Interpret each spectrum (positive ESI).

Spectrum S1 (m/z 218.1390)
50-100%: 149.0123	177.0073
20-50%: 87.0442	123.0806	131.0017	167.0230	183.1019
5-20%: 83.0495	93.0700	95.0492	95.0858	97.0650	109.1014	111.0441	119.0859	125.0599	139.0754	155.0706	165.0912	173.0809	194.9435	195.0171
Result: C10H20NO4+; most likely C10H16O4 as [M+NH4]+. No structure assigned. Eluted at 79 s.

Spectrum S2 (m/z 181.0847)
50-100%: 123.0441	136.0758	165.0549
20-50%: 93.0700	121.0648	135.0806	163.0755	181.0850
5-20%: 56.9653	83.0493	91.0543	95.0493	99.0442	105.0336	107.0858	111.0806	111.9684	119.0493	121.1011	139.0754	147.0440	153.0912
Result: Best ion formula, uncertain: C8H14NaO3+. This scan alone may not settle the call. Eluted at 81 s.

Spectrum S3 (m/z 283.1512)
50-100%: 283.1515 [precursor]
20-50%: 89.0598 [C4H9O2+]
5-20%: 133.0860 [C6H13O3+]	223.0943 [C10H16NaO4+ (loss of C3H8O)]	239.1494
0-5%: 73.0289 [C3H5O2+]	81.0701	84.0811	87.0443 [C4H7O2+]	177.1121	183.0996 [C8H16NaO3+]	225.0746	225.1113	265.1423 [C13H22NaO4+ (loss of H2O)]
Result: Best ion formula, uncertain: C13H24NaO5+. This scan alone may not settle the call. Eluted at 82 s.

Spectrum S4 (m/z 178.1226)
50-100%: 178.1227 [precursor]
20-50%: 119.0492 [C8H7O+ (loss of C3H9N)]
5-20%: 58.0656 [C3H8N+]	91.0542 [C7H7+ (loss of C4H9NO)]	149.0122
0-5%: 56.9653	59.0734	73.0287	120.0525	128.9507	131.0015	136.0756	146.9613	167.0228
Result: C11H16NO+; most likely C11H16NO as [M]+. No structure assigned. Eluted at 84 s.
Ranked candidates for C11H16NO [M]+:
trimethyl(phenacyl)azanium, C[N+](C)(C)CC(=O)c1ccccc1 (51%)
other (49%)

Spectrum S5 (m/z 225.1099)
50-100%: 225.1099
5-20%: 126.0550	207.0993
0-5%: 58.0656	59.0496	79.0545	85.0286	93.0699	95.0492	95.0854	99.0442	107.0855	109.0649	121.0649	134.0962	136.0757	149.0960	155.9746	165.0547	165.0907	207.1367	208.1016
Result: Best ion formula, uncertain: C10H18NaO4+. This scan alone may not settle the call. Eluted at 84 s.

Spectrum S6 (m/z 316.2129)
50-100%: 149.0598 [C9H9O2+]	316.2112 [precursor]
20-50%: 87.0442 [C4H7O2+]	216.1232 [C10H18NO4+]
5-20%: 85.0650 [C5H9O+]	105.0335 [C7H5O+]	150.0632	159.0655 [C7H11O4+]	165.0548 [C9H9O3+]	175.0967 [C8H15O4+]	176.0914 [C7H14NO4+]	217.1261
0-5%: 81.0699	85.0284 [C4H5O2+]	99.0440	115.0388	155.0705 [C8H11O3+]
Result: C16H30NO5+; most likely C16H29NO5 as [M+H]+. No structure assigned. This scan alone may not settle the call. Eluted at 85 s.
Ranked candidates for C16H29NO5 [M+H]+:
COC(=O)CCC(=O)OCCN1C(C)(C)CC(O)CC1(C)C (40%)
C=C(CC(=O)OC)OOCCN1C(C)(C)CC(O)CC1(C)C (5%)
COC(=O)CCC(=O)OCCN1C(C)(C)CCC(O)C1(C)C (3%)
other (52%)

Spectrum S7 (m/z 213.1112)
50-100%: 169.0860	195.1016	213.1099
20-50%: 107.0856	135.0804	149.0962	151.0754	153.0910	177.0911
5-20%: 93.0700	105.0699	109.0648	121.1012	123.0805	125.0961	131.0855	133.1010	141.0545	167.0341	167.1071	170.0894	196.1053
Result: Precursor loses H2O to 195.1016, 2 H2O to 177.0911, C2H4O2 to 153.0910, CH2O2 + H2O to 149.0962. Candidate ion formulas, none certain: C11H17O4+ (score 0.89, explains 90%). Assuming C11H17O4+: peaks explained: 195.1016 C11H15O3+, 177.0911 C11H13O2+, 169.0860 C9H13O3+, 167.1071 C10H15O2+, 153.0910 C9H13O2+, 151.0754 C9H11O2+, 149.0962 C10H13O+, 141.0545 C7H9O3+, 135.0804 C9H11O+, 133.1010 C10H13+, 131.0855 C10H11+, 125.0961 C8H13O+, 123.0805 C8H11O+, 109.0648 C7H9O+, 107.0856 C8H11+, 105.0699 C8H9+, 93.0700 C7H9+. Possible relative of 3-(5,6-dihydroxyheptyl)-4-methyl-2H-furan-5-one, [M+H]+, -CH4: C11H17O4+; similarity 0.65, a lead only. Eluted at 86 s.

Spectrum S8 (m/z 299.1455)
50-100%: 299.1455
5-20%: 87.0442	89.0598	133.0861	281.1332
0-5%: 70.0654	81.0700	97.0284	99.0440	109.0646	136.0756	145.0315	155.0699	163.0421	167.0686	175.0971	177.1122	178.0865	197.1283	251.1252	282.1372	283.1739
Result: Candidate ion formulas, none certain: C10H23N2O8+ (score 0.80, explains 73%). Top candidate: [M+H]+ of C10H22N2O8. Assuming C10H23N2O8+: peaks explained: 281.1332 C10H21N2O7+, 251.1252 C9H19N2O6+, 177.1122 C8H17O4+, 175.0971 C8H15O4+, 155.0699 C8H11O3+, 136.0756 C8H10NO+, 133.0861 C6H13O3+, 109.0646 C7H9O+, 99.0440 C5H7O2+, 97.0284 C5H5O2+, 89.0598 C4H9O2+, 87.0442 C4H7O2+, 81.0700 C6H9+, 70.0654 C4H8N+. Eluted at 86 s.

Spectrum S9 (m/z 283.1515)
50-100%: 283.1496 [precursor]
20-50%: 114.0663
5-20%: 89.0598 [C4H9O2+]	133.0860 [C6H13O3+]	265.1536
0-5%: 73.0289 [C3H5O2+]	87.0442 [C4H7O2+]	93.0699 [C7H9+]	95.0495 [C6H7O+]	95.0857 [C7H11+]	99.0441 [C5H7O2+]	109.0647 [C7H9O+]	123.0807 [C8H11O+]	125.0598 [C7H9O2+]	161.0964 [C11H13O+]	177.1124 [C8H17O4+]	187.1119 [C13H15O+ (loss of H9NaO4)]	205.1222 [C13H17O2+ (loss of H7NaO3)]	225.1105 [C10H18NaO4+ (loss of C3H6O)]	229.1232	239.1491	247.1323
Result: C13H24NaO5+; most likely C13H24O5 as [M+Na]+. No structure assigned. This scan alone may not settle the call. Eluted at 98 s.

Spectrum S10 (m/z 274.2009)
50-100%: 95.0492 [C6H7O+]	99.0441 [C5H7O2+]	153.0912	211.1329 [C12H19O3+ (loss of C2H9NO)]
20-50%: 95.0857 [C7H11+]	101.0598 [C5H9O2+]	109.0651 [C7H9O+]	111.0805 [C7H11O+]	151.1119	169.1221 [C10H17O2+]	221.1167	274.2013 [precursor]
5-20%: 74.0967	97.0649 [C6H9O+]	107.0855 [C8H11+]	123.0804 [C8H11O+]	135.0804 [C9H11O+]	140.1072	167.1070	193.1223 [C12H17O2+ (loss of C2H11NO2)]	239.0911	239.1269
Result: Best ion formula, uncertain: C14H28NO4+. Eluted at 101 s.

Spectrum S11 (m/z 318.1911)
50-100%: 85.0286 [C4H5O2+]	175.0966 [C8H15O4+]	318.1910 [precursor]
20-50%: 60.0813 [C3H10N+]	157.0861 [C8H13O3+]	259.1176 [C12H19O6+ (loss of C3H9N)]
5-20%: 83.0857 [C6H11+]	111.0805 [C7H11O+]	139.0754 [C8H11O2+]	144.1020 [C7H14NO2+]	176.1000
0-5%: 55.0548	86.0319	93.0700	99.0441 [C5H7O2+]	129.0910 [C7H13O2+]	158.0895	194.0574	209.0812	241.1072 [C12H17O5+ (loss of C3H11NO)]	260.1208	265.1431 [C15H21O4+ (loss of 2 H2O + NH3)]
Result: Tentatively the lipid CAR 8:1;O2 (C15H27NO6, [M+H]+). Eluted at 104 s.

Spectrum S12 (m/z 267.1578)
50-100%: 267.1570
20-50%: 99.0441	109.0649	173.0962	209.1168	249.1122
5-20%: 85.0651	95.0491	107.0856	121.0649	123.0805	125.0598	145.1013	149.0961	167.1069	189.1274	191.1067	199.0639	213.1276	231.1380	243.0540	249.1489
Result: Precursor loses 2 H2O to 231.1380. Small ions: 145.1013 C11H13+, 107.0856 C8H11+. Eluted at 112 s.

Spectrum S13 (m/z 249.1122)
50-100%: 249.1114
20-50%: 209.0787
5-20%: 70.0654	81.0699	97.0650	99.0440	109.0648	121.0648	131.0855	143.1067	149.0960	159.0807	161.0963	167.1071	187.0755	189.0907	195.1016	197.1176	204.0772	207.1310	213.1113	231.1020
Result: Precursor loses H2O to 231.1020, C2H4O2 to 189.0907. Small ions: 131.0855 C10H11+, 81.0699 C6H9+, 70.0654 C4H8N+. Possible markers: 70.0654 (proline immonium). Eluted at 112 s.

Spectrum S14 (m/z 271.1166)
50-100%: 271.1163 [precursor]
20-50%: 193.1223 [C12H17O2+ (loss of CH2O4)]
5-20%: 93.0700 [C7H9+]	99.0440 [C5H7O2+]	99.0805 [C6H11O+]	107.0854 [C8H11+]	109.0649 [C7H9O+]	123.0805 [C8H11O+]	125.0597 [C7H9O2+]	127.0754 [C7H11O2+]	133.1011 [C10H13+]	135.0804 [C9H11O+]	149.0963 [C10H13O+]	153.0911 [C9H13O2+]	159.0806 [C11H11O+]	175.1115 [C12H15O+ (loss of CH4O5)]	177.0910 [C11H13O2+ (loss of C2H6O4)]	195.1015 [C11H15O3+ (loss of C2H4O3)]	213.1120 [C11H17O4+ (loss of C2H2O2)]	217.1225	235.1329	253.1427
Result: Best ion formula, uncertain: C13H19O6+. This scan alone may not settle the call. Eluted at 118 s.

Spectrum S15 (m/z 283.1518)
50-100%: 283.1505 [precursor]
20-50%: 99.0441 [C5H7O2+]	265.1414 [C13H22NaO4+ (loss of H2O)]
5-20%: 89.0598 [C4H9O2+]	95.0492 [C6H7O+]	109.0649 [C7H9O+]	111.0805 [C7H11O+]	119.0855 [C9H11+]	123.0804 [C8H11O+]	125.0598 [C7H9O2+]	133.0860 [C6H13O3+]	139.0755 [C8H11O2+]	145.1011 [C11H13+]	159.1170 [C12H15+]	161.0965 [C11H13O+]	187.1116 [C13H15O+ (loss of H9NaO4)]	189.0911	205.1223 [C13H17O2+ (loss of H7NaO3)]	207.1016	223.1326 [C13H19O3+ (loss of H5NaO2)]	229.1225	247.1326
Result: C13H24NaO5+; most likely C13H24O5 as [M+Na]+. No structure assigned. This scan alone may not settle the call. Eluted at 119 s.

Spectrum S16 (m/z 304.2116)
50-100%: 99.0441 [C5H7O2+]	223.1331 [C13H19O3+ (loss of C2H11NO2)]
20-50%: 97.0649 [C6H9O+]	123.0806 [C8H11O+]	127.0754 [C7H11O2+]	141.0910 [C8H13O2+]	163.1120 [C11H15O+]	205.1225 [C13H17O2+ (loss of C2H13NO3)]	241.1435 [C13H21O4+ (loss of C2H9NO)]	251.1277	269.1373
5-20%: 71.0495 [C4H7O+]	95.0492 [C6H7O+]	95.0857 [C7H11+]	107.0857 [C8H11+]	121.1012	125.0598 [C7H9O2+]	125.0961 [C8H13O+]	135.0805 [C9H11O+]	149.0961 [C10H13O+]	209.1170 [C12H17O3+ (loss of C3H13NO2)]	231.0544
Result: C15H30NO5+; most likely C15H26O5 as [M+NH4]+. No structure assigned. This ion alone may not settle the call. Eluted at 122 s.

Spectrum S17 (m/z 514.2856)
50-100%: 181.0496 [C9H9O4+]
20-50%: 126.0220 [C2H8NO3S+]	137.0597 [C8H9O2+]	335.2367 [C24H31O+]
5-20%: 95.0856 [C7H11+]	131.0855 [C10H11+]	145.1013 [C11H13+]	157.1013 [C12H13+]	159.1172 [C12H15+]	182.0530	199.0605 [C9H11O5+]	208.0637 [C7H14NO4S+]	209.1327 [C16H17+]	211.1480 [C16H19+]	227.1434 [C16H19O+]	317.2265 [C24H29+]	325.0913	336.2399	460.2525 [C26H38NO4S+ (loss of 3 H2O)]
0-5%: 133.1013 [C10H13+]	155.0716	353.2495
Result: Tentatively CC(CCC(=O)NCCS(=O)(=O)O)C1CCC2C3C(O)CC4CC(O)CCC4(C)C3CC(=O)C12C or a related isomer (C26H43NO7S, [M+H]+). This scan alone may not settle the call. Eluted at 126 s.
Ranked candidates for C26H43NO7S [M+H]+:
CC(CCC(=O)NCCS(=O)(=O)O)C1CCC2C3C(O)CC4CC(O)CCC4(C)C3CC(=O)C12C (30%)
other (70%)

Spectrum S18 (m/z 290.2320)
50-100%: 127.1117 [C8H15O+]	209.1537 [C13H21O2+ (loss of C2H11NO2)]	227.1643 [C13H23O3+ (loss of C2H9NO)]
20-50%: 109.1012 [C8H13+]
5-20%: 71.0494 [C4H7O+]	85.0649 [C5H9O+]	99.0441 [C5H7O2+]	123.0804 [C8H11O+]	128.1151	133.1011 [C10H13+]	149.1325 [C11H17+]	151.1118 [C10H15O+]	167.1431	173.1325 [C13H17+]	191.1430 [C13H19O+ (loss of C2H13NO3)]	210.1570	228.1676
0-5%: 99.0804	110.1045	121.1012	125.0961 [C8H13O+]	127.0754 [C7H11O2+]
Result: C15H32NO4+; most likely C15H28O4 as [M+NH4]+. No structure assigned. Eluted at 132 s.

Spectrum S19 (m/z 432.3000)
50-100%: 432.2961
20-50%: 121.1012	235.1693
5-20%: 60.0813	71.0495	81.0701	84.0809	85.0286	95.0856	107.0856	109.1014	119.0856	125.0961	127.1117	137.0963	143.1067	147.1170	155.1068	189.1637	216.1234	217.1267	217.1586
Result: Small ions: 147.1170 C11H15+, 119.0856 C9H11+, 109.1014 C8H13+, 107.0856 C8H11+, 95.0856 C7H11+, 85.0286 C4H5O2+, 84.0809 C5H10N+, 81.0701 C6H9+, 60.0813 C3H10N+. Possible markers: 85.0286 (the acylcarnitine marker), 84.0809 (lysine or pipecolate immonium). Eluted at 132 s.

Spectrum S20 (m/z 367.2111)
50-100%: 367.2105 [precursor]
5-20%: 89.0597 [C4H9O2+]	99.0441 [C5H7O2+]	109.0650 [C7H9O+]	138.0550	349.2013 [C20H29O5+ (loss of H2O)]
0-5%: 81.0702 [C6H9+]	85.0286 [C4H5O2+]	93.0699 [C7H9+]	95.0493 [C6H7O+]	95.0855 [C7H11+]	103.0390 [C4H7O3+]	107.0858 [C8H11+]	119.0855 [C9H11+]	123.0805 [C8H11O+]	133.0862 [C6H13O3+]	149.0963 [C10H13O+]	153.0910 [C9H13O2+]	165.0912 [C10H13O2+]	168.0654	183.1018 [C10H15O3+]	349.1627
Result: Best ion formula, uncertain: C20H31O6+. Eluted at 134 s.

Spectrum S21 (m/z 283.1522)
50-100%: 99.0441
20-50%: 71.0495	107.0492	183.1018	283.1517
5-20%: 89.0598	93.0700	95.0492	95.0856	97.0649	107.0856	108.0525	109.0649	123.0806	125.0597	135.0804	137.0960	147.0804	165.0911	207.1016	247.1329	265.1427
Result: Precursor loses H2O to 265.1427. Candidate ion formulas, none certain: C15H23O5+ (score 0.78, explains 96%). Assuming C15H23O5+: fragments: 265.1427 C15H21O4+, 247.1329 C15H19O3+, 207.1016 C12H15O3+, 183.1018 C10H15O3+, 165.0911 C10H13O2+, 147.0804 C10H11O+, 137.0960 C9H13O+, 135.0804 C9H11O+, 125.0597 C7H9O2+, 123.0806 C8H11O+, 109.0649 C7H9O+, 107.0856 C8H11+, 107.0492 C7H7O+, 99.0441 C5H7O2+, 97.0649 C6H9O+, 95.0856 C7H11+, 95.0492 C6H7O+, 93.0700 C7H9+, 89.0598 C4H9O2+, 71.0495 C4H7O+. Eluted at 137 s.

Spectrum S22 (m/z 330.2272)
50-100%: 209.1173	267.1589 [C15H23O4+ (loss of C2H9NO)]
5-20%: 71.0487 [C4H7O+]	95.0856 [C7H11+]	99.0441 [C5H7O2+]	107.0855 [C8H11+]	109.0649 [C7H9O+]	121.1012	123.0804 [C8H11O+]	125.0598 [C7H9O2+]	127.1118 [C8H15O+]	151.0756 [C9H11O2+]	155.1067 [C9H15O2+]	167.1066 [C10H15O2+]	191.1067	210.1209	249.1485 [C15H21O3+ (loss of C2H11NO2)]	268.1622	277.1438	277.1797 [C17H25O3+ (loss of 2 H2O + NH3)]	295.1905 [C17H27O4+ (loss of H2O + NH3)]	330.2282 [precursor]
Result: C17H32NO5+; most likely C17H28O5 as [M+NH4]+. No structure assigned. Eluted at 138 s.
Ranked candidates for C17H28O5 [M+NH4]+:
Arteether, CCOC1OC2OC3(C)CCC4C(C)CCC(C1C)C24OO3 (22%)
other (78%)

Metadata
Sample origin: Homo sapiens
Acquired on: Q Exactive
Run details: material: feces; time: day 2; extract: ethanol-water (9:1); method: C18 reverse phase, positive ESI, Q Exactive
Accession: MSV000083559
